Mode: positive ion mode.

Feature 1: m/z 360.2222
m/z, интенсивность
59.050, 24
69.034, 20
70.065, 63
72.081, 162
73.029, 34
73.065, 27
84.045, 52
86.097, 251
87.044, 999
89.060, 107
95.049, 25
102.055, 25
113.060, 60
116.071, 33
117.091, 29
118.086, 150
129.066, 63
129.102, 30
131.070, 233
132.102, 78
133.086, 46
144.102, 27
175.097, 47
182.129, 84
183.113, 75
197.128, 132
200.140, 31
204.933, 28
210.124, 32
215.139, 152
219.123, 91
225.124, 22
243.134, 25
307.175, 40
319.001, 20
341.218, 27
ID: By mass alone: 132.102 C6H14NO2+, 131.070 C6H11O3+, 129.066 C5H9N2O2+, 118.086 C5H12NO2+, 113.060 C6H9O2+, 89.060 C4H9O2+, 87.044 C4H7O2+, 86.097 C5H12N+, 84.045 C4H6NO+, 72.081 C4H10N+, 70.065 C4H8N+. Commonly read as 86.097 (leucine or isoleucine immonium), though other structures fit. Eluted at 1.8 min.

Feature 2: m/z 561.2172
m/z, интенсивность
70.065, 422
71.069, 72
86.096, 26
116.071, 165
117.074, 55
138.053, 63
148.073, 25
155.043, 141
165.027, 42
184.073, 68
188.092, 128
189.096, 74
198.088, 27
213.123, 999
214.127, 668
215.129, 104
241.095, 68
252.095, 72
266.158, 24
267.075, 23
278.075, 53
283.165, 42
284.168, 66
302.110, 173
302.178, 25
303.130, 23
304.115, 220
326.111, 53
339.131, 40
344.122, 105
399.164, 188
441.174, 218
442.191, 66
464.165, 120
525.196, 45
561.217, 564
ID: Precursor loses C6H10O5 to 399.164. By mass alone: 116.071 C5H10NO2+, 70.065 C4H8N+. Commonly read as 70.065 (proline immonium), though other structures fit. Eluted at 1.8 min.

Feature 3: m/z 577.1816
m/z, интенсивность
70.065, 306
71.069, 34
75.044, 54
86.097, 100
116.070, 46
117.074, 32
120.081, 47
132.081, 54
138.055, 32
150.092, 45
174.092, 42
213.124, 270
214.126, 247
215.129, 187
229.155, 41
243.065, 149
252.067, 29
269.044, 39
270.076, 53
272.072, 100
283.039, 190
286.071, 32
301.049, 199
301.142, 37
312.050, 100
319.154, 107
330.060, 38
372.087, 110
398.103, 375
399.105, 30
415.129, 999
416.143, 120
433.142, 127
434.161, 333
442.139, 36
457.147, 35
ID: Precursor loses C6H10O5 to 415.129. By mass alone: 132.081 C9H10N+, 86.097 C5H12N+, 75.044 C3H7O2+, 70.065 C4H8N+. Commonly read as 70.065 (proline immonium), though other structures fit. Eluted at 1.8 min.

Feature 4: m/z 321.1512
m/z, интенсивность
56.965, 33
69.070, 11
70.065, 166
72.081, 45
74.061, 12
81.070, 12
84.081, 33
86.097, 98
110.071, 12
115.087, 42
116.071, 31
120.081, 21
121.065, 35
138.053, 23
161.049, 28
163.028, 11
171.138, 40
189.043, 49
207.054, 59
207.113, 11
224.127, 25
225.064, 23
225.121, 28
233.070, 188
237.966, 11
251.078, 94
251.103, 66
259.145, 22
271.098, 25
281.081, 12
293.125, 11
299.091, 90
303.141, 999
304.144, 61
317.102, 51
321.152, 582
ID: Precursor loses H2O to 303.141. By mass alone: 86.097 C5H12N+, 70.065 C4H8N+. Commonly read as 70.065 (proline immonium), though other structures fit. Eluted at 1.8 min.

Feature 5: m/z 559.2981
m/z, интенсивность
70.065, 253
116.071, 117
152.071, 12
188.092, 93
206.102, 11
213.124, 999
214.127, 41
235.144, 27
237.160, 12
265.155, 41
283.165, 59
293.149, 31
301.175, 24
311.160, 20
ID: By mass alone: 116.071 C5H10NO2+, 70.065 C4H8N+. Commonly read as 70.065 (proline immonium), though other structures fit. Tentative formulas, best first: C25H43N4O10+ 0.11. Eluted at 1.8 min.

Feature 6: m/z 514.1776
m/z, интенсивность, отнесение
70.065, 999, C4H8N+
71.069, 25, 
72.081, 63, C4H10N+
75.044, 45, C3H7O2+
84.045, 24, 
84.081, 14, 
86.097, 58, C5H12N+
98.060, 117, C5H8NO+
110.072, 23, 
116.071, 189, C5H10NO2+
126.055, 220, C6H8NO2+
138.055, 16, 
143.119, 16, 
167.118, 46, C9H15N2O+
168.066, 13, 
171.114, 13, 
171.139, 20, 
175.935, 12, 
177.016, 14, 
181.236, 12, 
195.113, 150, C10H15N2O2+
205.010, 20, 
213.124, 860, C10H17N2O3+
214.127, 49, 
215.140, 58, C10H19N2O3+
217.099, 18, 
240.172, 13, 
244.118, 15, 
274.068, 96, 
284.051, 13, 
302.061, 129, C11H16N3O3S2+
310.176, 752, C15H24N3O4+
311.178, 57, 
314.167, 16, 
377.136, 67, C19H25N2O2S2+
378.142, 44, 
ID: Likely formula C21H31N5O6S2 ([M+H]+, ion C21H32N5O6S2+). (p = 0.73). Eluted at 1.8 min.
Chance of each structure for C21H31N5O6S2 [M+H]+: NC1CSSCC(C(=O)N2CCCC2C(=O)N2CCCC2C(=O)N2CCCC2C(=O)O)NC1=O (in silico), p=0.15 | not listed, p=0.85

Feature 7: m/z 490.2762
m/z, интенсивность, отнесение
70.065, 156, C4H8N+
72.081, 125, C4H10N+
86.096, 234, C5H12N+
116.071, 480, C5H10NO2+
150.092, 174, C9H12NO+
164.107, 205, C10H14NO+
180.102, 147, C10H14NO2+
185.165, 111, C10H21N2O+
194.118, 178, C11H16NO2+
196.133, 142, C11H18NO2+
198.112, 601, C10H16NO3+
212.128, 322, C11H18NO3+
213.160, 89, C11H21N2O2+
216.123, 447, C10H18NO4+
230.139, 999, C11H20NO4+
231.142, 93, 
234.133, 74, C10H20NO5+
248.149, 254, C11H22NO5+
263.175, 866, C15H23N2O2+
264.179, 58, 
265.191, 175, C15H25N2O2+
275.175, 54, 
291.170, 714, 
292.173, 77, 
293.185, 212, C16H25N2O3+
301.213, 47, C15H29N2O4+
311.196, 765, C16H27N2O4+
312.199, 59, 
321.181, 279, 
329.207, 170, C16H29N2O5+
339.192, 271, C17H27N2O5+
357.203, 150, C17H29N2O6+
406.234, 449, C21H32N3O5+
407.161, 47, 
436.243, 86, C22H34N3O6+
454.253, 46, C22H36N3O7+
ID: Likely formula C22H39N3O9 ([M+H]+, ion C22H40N3O9+). This scan alone may not settle the call. (p = 0.78). Eluted at 1.9 min.

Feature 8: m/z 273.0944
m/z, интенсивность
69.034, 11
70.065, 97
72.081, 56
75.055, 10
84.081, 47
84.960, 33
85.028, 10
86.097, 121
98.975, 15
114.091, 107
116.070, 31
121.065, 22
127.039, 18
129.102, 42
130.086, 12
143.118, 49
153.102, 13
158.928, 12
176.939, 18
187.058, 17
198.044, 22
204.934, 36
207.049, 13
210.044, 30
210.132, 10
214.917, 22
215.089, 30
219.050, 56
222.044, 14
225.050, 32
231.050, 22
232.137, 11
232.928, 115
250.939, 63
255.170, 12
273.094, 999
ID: Likely inorganic or metal-containing ion. This scan alone may not settle the call. (p = 0.78). Eluted at 1.9 min.

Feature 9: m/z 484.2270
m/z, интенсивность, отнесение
70.065, 505, C4H8N+
72.081, 62, C4H10N+
74.060, 23, 
75.044, 42, C3H7O2+
86.097, 43, C5H12N+
109.050, 21, 
110.071, 38, 
116.071, 191, C5H10NO2+
138.053, 123, C5H9NNaO2+
143.118, 128, C7H15N2O+
154.048, 18, 
154.084, 18, 
171.113, 172, C8H15N2O2+
181.098, 17, 
199.107, 54, C9H15N2O3+
206.049, 18, 
213.124, 999, C10H17N2O3+
214.126, 40, 
224.059, 21, 
225.121, 123, C9H18N2NaO3+
228.085, 168, C8H15NNaO5+
237.122, 23, 
249.122, 39, 
251.137, 45, C11H20N2NaO3+
261.124, 52, 
267.131, 112, C11H20N2NaO4+
274.090, 19, 
296.159, 19, 
314.170, 60, C14H24N3O5+
322.173, 205, C14H25N3NaO4+
323.176, 19, 
334.175, 18, 
364.184, 242, C16H27N3NaO5+
387.173, 107, C15H28N2NaO8+
448.208, 85, 
484.227, 897, C20H35N3NaO9+ (precursor)
ID: Likely formula C20H35N3O9 ([M+Na]+, ion C20H35N3NaO9+). This scan alone may not settle the call. (p = 0.71). Eluted at 1.9 min.

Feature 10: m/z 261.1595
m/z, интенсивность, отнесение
69.034, 22, C4H5O+
70.065, 53, C4H8N+
81.034, 6, 
84.081, 40, C5H10N+
85.029, 14, 
86.097, 25, C5H12N+
91.054, 8, 
93.070, 25, C7H9+
95.049, 6, 
97.028, 8, 
97.076, 8, 
103.054, 8, 
116.071, 41, C5H10NO2+
121.065, 375, C8H9O+
122.068, 12, 
123.092, 26, C7H11N2+
127.039, 21, 
129.102, 65, C6H13N2O+
130.106, 7, 
141.102, 490, C7H13N2O+
142.106, 15, 
143.058, 8, 
147.113, 6, 
157.097, 11, 
183.113, 5, 
187.064, 6, 
207.113, 9, 
218.134, 25, 
219.050, 7, 
233.165, 5, 
242.128, 7, 
242.145, 7, 
242.186, 9, 
243.076, 39, 
261.159, 999, C15H21N2O2+ (precursor)
ID: Likely formula C15H20N2O2 ([M+H]+, ion C15H21N2O2+). (p = 0.73). Eluted at 1.9 min.

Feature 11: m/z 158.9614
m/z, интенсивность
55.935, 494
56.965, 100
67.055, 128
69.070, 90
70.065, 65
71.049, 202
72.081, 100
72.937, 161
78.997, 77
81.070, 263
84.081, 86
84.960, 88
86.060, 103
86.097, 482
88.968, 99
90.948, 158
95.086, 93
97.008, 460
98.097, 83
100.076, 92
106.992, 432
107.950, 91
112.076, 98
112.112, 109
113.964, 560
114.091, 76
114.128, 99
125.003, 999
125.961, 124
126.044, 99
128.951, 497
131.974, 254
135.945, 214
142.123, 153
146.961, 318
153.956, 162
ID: Likely inorganic or metal-containing ion. (p = 0.80). Eluted at 1.9 min.

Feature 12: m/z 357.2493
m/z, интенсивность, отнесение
70.065, 252, C4H8N+
72.081, 32, 
84.045, 22, 
84.081, 152, C5H10N+
86.097, 250, C5H12N+
87.044, 57, C4H7O2+
89.060, 110, 
95.049, 22, 
102.055, 21, 
103.039, 59, C4H7O3+
116.071, 294, C5H10NO2+
121.065, 28, 
129.102, 999, C6H13N2O+
130.106, 22, 
131.070, 28, 
131.118, 30, 
133.086, 61, 
141.102, 33, 
148.112, 110, C10H14N+
175.123, 21, 
177.112, 25, 
197.129, 38, 
197.165, 64, C11H21N2O+
199.108, 35, 
211.144, 96, C11H19N2O2+
215.139, 58, C10H19N2O3+
227.103, 39, 
229.155, 70, C11H21N2O3+
239.149, 64, 
242.151, 27, 
242.187, 134, C12H24N3O2+
243.134, 21, 
251.149, 24, 
285.159, 78, 
303.170, 46, 
357.252, 67, C17H33N4O4+ (precursor)
ID: Tentatively Lys-Leu-Pro, CC(C)CC(NC(=O)C(N)CCCCN)C(=O)N1CCCC1C(=O)O or a related isomer (C17H32N4O4, [M+H]+). (p = 0.51). Eluted at 1.9 min.
Chance of each structure for C17H32N4O4 [M+H]+: Lys-Leu-Pro, CC(C)CC(NC(=O)C(N)CCCCN)C(=O)N1CCCC1C(=O)O, p=0.10 | Lys-Ile-Pro, CCC(C)C(NC(=O)C(N)CCCCN)C(=O)N1CCCC1C(=O)O, p=0.10 | not listed, p=0.80

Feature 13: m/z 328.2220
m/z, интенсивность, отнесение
69.070, 13, 
70.065, 147, C4H8N+
72.081, 241, C4H10N+
84.081, 11, 
86.097, 792, C5H12N+
87.100, 19, 
89.060, 98, 
116.071, 999, C5H10NO2+
117.074, 22, 
133.086, 56, 
177.112, 14, 
185.165, 594, C10H21N2O+
186.169, 28, 
188.082, 10, 
213.160, 230, C11H21N2O2+
214.163, 11, 
215.139, 26, 
229.119, 14, 
283.175, 35, 
ID: Tentatively Leu-Val-Pro, CC(C)CC(N)C(=O)NC(C(=O)N1CCCC1C(=O)O)C(C)C or a related isomer (C16H29N3O4, [M+H]+). (p = 0.52). Eluted at 1.9 min.
Chance of each structure for C16H29N3O4 [M+H]+: Ile-Val-Pro, CCC(C)C(N)C(=O)NC(C(=O)N1CCCC1C(=O)O)C(C)C, p=0.10 | Val-Ile-Pro, CCC(C)C(NC(=O)C(N)C(C)C)C(=O)N1CCCC1C(=O)O, p=0.08 | Leu-Val-Pro, CC(C)CC(N)C(=O)NC(C(=O)N1CCCC1C(=O)O)C(C)C, p=0.06 | Val-Leu-Pro, CC(C)CC(NC(=O)C(N)C(C)C)C(=O)N1CCCC1C(=O)O, p=0.04 | not listed, p=0.72

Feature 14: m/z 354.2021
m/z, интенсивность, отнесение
69.070, 26, 
70.066, 66, C4H8N+
72.045, 21, 
72.081, 49, C4H10N+
73.029, 35, 
84.081, 39, 
86.097, 159, C5H12N+
87.044, 12, 
88.076, 20, 
89.060, 42, 
110.071, 207, C5H8N3+
116.071, 64, C5H10NO2+
121.065, 34, 
128.107, 77, C7H14NO+
131.034, 37, 
133.086, 22, 
164.118, 18, 
167.082, 130, C8H11N2O2+
209.140, 45, 
222.124, 81, C11H16N3O2+
224.176, 95, C12H22N3O+
235.146, 22, 
237.135, 41, 
250.118, 28, 
250.191, 10, 
252.171, 34, 
261.150, 19, 
294.181, 999, C15H24N3O3+
295.185, 57, 
309.216, 11, 
335.188, 23, 
337.150, 29, 
354.203, 652, C17H28N3O5+ (precursor)
ID: Tentative composition C17H28N3O5+. (p = 0.59). Eluted at 1.9 min.

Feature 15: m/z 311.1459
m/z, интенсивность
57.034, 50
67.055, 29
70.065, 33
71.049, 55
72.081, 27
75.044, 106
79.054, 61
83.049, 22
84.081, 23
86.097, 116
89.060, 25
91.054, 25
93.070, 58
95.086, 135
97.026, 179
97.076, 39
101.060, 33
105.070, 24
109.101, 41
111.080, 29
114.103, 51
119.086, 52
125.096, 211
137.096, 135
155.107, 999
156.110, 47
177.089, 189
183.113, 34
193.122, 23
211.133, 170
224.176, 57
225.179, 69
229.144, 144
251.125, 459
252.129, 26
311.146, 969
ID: Precursor loses C2H4O2 to 251.125. By mass alone: 155.107 C9H15O2+, 137.096 C9H13O+, 125.096 C8H13O+, 119.086 C9H11+, 114.103 C5H12N3+, 95.086 C7H11+, 93.070 C7H9+, 86.097 C5H12N+, 79.054 C6H7+, 75.044 C3H7O2+, 71.049 C4H7O+, 57.034 C3H5O+. Tentative formulas, best first: C12H19N6O4+ 0.08. Eluted at 1.9 min.

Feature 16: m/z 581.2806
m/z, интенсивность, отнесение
70.065, 66, C4H8N+
72.081, 74, C4H10N+
75.044, 55, C3H7O2+
86.097, 131, C5H12N+
89.906, 35, 
116.070, 42, C5H10NO2+
126.055, 58, C6H8NO2+
128.106, 41, C7H14NO+
138.054, 256, C5H6N4O+•
160.900, 38, 
164.106, 35, C8H12N4+•
216.124, 36, C10H18NO4+
217.119, 65, C12H18NaO2+
228.085, 90, C8H12N4O4+•
235.106, 54, C10H16N2NaO3+
251.136, 40, C11H20N2NaO3+
263.060, 37, 
285.142, 34, C11H22N2NaO5+
299.306, 38, C18H39N2O+
305.140, 35, 
311.148, 52, 
314.171, 62, 
322.171, 144, 
364.184, 86, C16H27N3NaO5+
419.226, 331, C19H32N4NaO5+
461.237, 276, 
581.279, 999, C25H42N4NaO10+ (precursor)
ID: Likely formula C25H42N4O10 ([M+Na]+, ion C25H42N4NaO10+). (p = 0.74). Eluted at 1.9 min.

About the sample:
Species: Homo sapiens
MS platform: Q Exactive
Study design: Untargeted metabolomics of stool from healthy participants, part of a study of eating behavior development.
Clinical group: healthy
Extract: ethanol-water (9:1)
Material: stool
Method: C18 RP-UHPLC, Q Exactive, positive mode
Title: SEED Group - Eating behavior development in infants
